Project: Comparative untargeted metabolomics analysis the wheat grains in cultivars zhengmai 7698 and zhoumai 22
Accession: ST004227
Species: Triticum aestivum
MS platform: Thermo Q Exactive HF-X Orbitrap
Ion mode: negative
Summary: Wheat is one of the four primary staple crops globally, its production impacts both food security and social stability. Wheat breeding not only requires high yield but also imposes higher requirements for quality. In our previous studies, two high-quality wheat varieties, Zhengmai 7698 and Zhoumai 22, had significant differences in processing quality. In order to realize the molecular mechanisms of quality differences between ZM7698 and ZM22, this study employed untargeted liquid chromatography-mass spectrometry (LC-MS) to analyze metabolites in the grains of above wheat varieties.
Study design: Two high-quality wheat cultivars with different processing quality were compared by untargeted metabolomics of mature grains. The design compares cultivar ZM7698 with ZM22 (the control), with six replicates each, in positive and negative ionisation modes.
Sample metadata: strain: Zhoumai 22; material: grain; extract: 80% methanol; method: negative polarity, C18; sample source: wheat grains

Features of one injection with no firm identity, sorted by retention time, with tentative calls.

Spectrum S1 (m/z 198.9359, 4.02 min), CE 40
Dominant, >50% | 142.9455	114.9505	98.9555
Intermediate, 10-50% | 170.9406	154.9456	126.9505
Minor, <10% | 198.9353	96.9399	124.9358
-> Likely inorganic or metal-containing ion.

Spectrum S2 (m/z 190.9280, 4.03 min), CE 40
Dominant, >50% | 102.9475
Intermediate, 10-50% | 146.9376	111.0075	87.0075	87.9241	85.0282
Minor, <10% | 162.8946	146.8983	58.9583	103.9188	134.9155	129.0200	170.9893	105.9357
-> Likely inorganic or metal-containing ion.

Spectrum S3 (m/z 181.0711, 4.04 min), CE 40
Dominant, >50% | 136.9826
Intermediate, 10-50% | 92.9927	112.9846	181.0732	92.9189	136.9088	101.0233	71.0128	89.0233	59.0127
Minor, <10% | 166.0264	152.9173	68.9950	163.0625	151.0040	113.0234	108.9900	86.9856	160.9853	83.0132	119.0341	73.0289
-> Ion formula C6H13O6-; adduct and structure open. A better scan would help confirm this. Some main peaks are unassigned, so the spectrum may be mixed. The spectrum may be mixed.

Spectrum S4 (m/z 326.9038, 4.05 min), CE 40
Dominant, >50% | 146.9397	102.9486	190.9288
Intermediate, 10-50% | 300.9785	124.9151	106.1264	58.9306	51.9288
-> Likely inorganic or metal-containing ion.

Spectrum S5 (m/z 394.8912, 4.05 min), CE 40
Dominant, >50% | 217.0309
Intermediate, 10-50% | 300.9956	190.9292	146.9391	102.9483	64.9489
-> Likely inorganic or metal-containing ion. A better scan would help confirm this.

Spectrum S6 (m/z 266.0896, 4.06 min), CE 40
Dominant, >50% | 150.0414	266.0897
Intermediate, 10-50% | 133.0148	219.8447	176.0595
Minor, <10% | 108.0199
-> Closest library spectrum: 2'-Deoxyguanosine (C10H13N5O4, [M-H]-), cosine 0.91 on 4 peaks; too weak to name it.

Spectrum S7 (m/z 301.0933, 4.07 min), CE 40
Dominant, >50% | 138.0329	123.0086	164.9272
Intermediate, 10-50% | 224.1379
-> Best ion formula, uncertain: C13H17O8-.

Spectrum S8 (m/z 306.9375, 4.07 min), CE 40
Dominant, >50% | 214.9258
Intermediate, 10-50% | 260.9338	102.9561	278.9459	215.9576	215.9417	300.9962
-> Likely inorganic or metal-containing ion. The spectrum may be mixed.

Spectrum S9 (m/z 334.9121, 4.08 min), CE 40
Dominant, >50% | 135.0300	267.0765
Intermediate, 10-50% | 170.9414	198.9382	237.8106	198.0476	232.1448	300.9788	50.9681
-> Likely inorganic or metal-containing ion. A better scan would help confirm this. The spectrum may be mixed.

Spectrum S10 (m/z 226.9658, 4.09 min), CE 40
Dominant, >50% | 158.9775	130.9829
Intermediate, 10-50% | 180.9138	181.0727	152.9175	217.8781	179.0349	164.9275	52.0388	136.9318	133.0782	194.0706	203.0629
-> Likely inorganic or metal-containing ion. The spectrum may be mixed.

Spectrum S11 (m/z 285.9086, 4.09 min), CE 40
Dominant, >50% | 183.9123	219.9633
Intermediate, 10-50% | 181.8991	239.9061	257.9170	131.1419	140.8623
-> Likely inorganic or metal-containing ion.

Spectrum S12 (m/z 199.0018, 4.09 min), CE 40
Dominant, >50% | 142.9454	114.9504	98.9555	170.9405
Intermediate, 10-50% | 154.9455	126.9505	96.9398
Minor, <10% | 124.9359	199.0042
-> Likely inorganic or metal-containing ion. The spectrum may be mixed.

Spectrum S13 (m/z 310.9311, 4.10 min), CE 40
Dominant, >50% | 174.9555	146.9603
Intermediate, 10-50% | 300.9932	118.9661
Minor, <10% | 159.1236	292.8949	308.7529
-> Likely inorganic or metal-containing ion.

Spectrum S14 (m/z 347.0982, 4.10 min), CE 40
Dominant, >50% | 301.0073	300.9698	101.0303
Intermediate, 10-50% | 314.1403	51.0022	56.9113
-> Best ion formula, uncertain: C14H19O10-. This ion alone may not settle the call. Some main peaks are unassigned, so the spectrum may be mixed.

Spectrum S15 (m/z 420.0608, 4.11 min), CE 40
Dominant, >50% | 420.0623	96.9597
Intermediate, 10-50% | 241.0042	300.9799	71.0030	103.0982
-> Ranked ion formulas (unconfirmed): C15H18NO11S- (68% of fragment height).

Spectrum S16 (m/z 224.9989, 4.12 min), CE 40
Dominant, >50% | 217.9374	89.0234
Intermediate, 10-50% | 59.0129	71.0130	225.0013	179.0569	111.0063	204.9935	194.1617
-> Not annotated. The spectrum may be mixed.

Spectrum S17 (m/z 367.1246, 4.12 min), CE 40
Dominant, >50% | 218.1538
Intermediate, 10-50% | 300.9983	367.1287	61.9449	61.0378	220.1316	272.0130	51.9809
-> Best ion formula, uncertain: C14H23O11-. A better scan would help confirm this.

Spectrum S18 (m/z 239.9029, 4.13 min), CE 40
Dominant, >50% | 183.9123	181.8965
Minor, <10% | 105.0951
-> Likely inorganic or metal-containing ion. A better scan would help confirm this.

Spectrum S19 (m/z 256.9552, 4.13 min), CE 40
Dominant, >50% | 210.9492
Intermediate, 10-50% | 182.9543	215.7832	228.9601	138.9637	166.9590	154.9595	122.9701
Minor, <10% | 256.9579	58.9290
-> Likely inorganic or metal-containing ion.

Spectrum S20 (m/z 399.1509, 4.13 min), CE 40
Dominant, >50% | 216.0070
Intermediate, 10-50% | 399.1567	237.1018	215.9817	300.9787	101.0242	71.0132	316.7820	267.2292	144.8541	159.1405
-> Best ion formula, uncertain: C15H27O12-.

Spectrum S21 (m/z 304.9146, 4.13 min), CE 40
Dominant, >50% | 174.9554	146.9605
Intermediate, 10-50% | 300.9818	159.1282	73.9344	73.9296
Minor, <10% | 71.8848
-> Likely inorganic or metal-containing ion.

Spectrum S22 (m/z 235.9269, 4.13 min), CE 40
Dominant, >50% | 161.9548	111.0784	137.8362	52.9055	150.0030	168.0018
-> Likely inorganic or metal-containing ion. A better scan would help confirm this.
